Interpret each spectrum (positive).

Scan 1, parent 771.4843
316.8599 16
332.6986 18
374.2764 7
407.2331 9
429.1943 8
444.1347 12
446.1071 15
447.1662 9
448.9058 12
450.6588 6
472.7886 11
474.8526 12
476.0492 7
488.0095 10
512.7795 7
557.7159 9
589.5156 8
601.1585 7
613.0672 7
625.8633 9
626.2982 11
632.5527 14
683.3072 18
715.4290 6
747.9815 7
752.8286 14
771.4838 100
Tentative composition C39H72NaO13+. Another ion of the same compound would help confirm this. Some main peaks are unassigned, so the spectrum may be mixed. RT 428 s.

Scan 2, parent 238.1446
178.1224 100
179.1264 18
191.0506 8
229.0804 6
Neutral losses: C2H4O2 to 178.1224. Likely formula C13H19NO3 ([M+H]+, ion C13H20NO3+). A better scan would help confirm this. (p = 0.79). RT 293 s.

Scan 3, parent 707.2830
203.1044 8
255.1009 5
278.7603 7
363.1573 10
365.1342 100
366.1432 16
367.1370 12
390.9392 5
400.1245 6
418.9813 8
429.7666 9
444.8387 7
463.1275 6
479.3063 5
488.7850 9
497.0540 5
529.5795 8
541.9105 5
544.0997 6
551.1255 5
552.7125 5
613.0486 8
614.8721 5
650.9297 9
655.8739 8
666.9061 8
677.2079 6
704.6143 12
Tentative composition C40H44NaO10+. (p = 0.56). RT 412 s.

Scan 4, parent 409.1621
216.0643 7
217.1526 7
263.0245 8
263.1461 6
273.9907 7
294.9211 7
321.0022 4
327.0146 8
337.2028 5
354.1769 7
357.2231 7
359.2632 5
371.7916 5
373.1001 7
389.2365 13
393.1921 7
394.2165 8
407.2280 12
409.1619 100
Tentative composition C22H26NaO6+. A better scan would help confirm this. RT 321 s.

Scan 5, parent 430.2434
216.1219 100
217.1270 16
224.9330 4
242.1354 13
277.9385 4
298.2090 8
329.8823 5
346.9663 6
Tentatively COC(=O)CCC(=O)OCCN1C(C)(C)CC(OC(=O)CCC(=O)OC)CC1(C)C (C21H35NO8, [M+H]+). A better scan would help confirm this. (p = 0.63). RT 205 s.
Ranked candidates for C21H35NO8 [M+H]+: COC(=O)CCC(=O)OCCN1C(C)(C)CC(OC(=O)CCC(=O)OC)CC1(C)C: 63%; other: 37%

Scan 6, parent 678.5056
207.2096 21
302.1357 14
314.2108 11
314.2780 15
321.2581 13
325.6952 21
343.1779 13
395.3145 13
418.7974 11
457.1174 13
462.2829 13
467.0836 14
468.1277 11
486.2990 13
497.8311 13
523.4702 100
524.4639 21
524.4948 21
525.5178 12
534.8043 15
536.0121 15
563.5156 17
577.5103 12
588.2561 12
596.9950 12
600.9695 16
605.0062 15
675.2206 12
Tentative composition C36H73NO8P+. RT 418 s.

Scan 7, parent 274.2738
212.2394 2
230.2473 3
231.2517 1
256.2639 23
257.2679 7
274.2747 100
Neutral losses: H2O to 256.2639. Likely formula C16H35NO2 ([M+H]+, ion C16H36NO2+). A better scan would help confirm this. (p = 0.83). RT 319 s.
Ranked candidates for C16H35NO2 [M+H]+: Lauryldiethanolamine, CCCCCCCCCCCCN(CCO)CCO: 16%; other: 84%

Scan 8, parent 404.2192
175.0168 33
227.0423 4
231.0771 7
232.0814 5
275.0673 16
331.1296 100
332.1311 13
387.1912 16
Reads as metal adduct ion. (p = 0.57). RT 344 s.

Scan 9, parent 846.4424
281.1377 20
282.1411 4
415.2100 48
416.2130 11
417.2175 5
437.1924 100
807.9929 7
Tentative composition C48H64NO12+. Another ion of the same compound would help confirm this. RT 350 s.

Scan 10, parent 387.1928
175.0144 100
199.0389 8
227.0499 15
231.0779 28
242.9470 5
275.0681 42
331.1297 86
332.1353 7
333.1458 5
Neutral losses: C4H8 to 331.1297. Tentative composition C21H27N2O5+. A better scan would help confirm this. (p = 0.69). RT 343 s.

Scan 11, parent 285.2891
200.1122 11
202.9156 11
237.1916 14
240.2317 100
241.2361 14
Neutral losses: C2H7N to 240.2317. Likely formula C17H36N2O ([M+H]+, ion C17H37N2O+). (p = 0.82). RT 320 s.
Ranked candidates for C17H36N2O [M+H]+: N-[3-(Dimethylamino)propyl]dodecanamide, CCCCCCCCCCCC(=O)NCCCN(C)C: 31%; N-[2-(dimethylamino)ethyl]tridecanamide, CCCCCCCCCCCCC(=O)NCCN(C)C: 13%; N-[3-(ethylamino)propyl]dodecanamide, CCCCCCCCCCCC(=O)NCCCNCC: 4%; other: 52%

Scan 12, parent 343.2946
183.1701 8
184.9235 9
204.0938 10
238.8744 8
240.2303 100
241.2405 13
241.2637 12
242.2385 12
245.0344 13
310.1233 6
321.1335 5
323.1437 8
The ion is C19H39N2O3+. A better scan would help confirm this. RT 312 s.

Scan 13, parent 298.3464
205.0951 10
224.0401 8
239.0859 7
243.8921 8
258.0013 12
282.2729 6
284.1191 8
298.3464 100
Tentative composition C20H44N+. RT 416 s.

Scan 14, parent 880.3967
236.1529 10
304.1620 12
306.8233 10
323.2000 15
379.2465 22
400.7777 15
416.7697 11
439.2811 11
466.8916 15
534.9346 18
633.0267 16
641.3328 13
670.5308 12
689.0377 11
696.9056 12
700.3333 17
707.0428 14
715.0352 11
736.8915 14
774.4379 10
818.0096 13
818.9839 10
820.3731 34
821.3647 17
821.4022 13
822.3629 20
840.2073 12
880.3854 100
Neutral losses: C2H4O2 to 820.3731, C6H12O6 to 700.3333. RT 382 s.

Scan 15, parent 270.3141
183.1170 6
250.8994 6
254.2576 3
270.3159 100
Tentative composition C18H40N+. A better scan would help confirm this. RT 376 s.

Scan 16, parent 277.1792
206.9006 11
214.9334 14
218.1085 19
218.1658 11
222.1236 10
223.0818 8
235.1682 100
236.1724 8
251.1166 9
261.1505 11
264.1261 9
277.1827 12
Neutral losses: C2H2O to 235.1682. Tentative composition C17H25O3+. (p = 0.55). RT 408 s.

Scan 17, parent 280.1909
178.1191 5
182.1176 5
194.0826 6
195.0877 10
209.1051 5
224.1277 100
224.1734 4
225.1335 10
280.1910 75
Neutral losses: C4H8 to 224.1277. Likely formula C16H25NO3 ([M+H]+, ion C16H26NO3+). A better scan would help confirm this. (p = 0.72). RT 389 s.

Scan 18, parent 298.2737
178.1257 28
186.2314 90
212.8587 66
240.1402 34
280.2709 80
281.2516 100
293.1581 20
Tentative composition C18H36NO2+. RT 419 s.

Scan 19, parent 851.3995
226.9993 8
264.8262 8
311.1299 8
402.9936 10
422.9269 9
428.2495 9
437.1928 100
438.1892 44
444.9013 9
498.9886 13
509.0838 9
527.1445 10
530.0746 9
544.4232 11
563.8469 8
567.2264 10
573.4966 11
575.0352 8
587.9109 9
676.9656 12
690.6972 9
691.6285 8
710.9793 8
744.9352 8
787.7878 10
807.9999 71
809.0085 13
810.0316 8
Tentative composition C48H60NaO12+. A better scan would help confirm this. (p = 0.77). RT 354 s.

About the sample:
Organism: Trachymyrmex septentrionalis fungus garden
Acquired on: maXis
Study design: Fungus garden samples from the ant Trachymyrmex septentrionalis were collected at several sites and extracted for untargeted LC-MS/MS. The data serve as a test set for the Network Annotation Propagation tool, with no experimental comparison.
Material: fungus garden
Method: C18 reversed phase, ESI, maXis Q-TOF
Extract: dichloromethane/methanol
Dataset: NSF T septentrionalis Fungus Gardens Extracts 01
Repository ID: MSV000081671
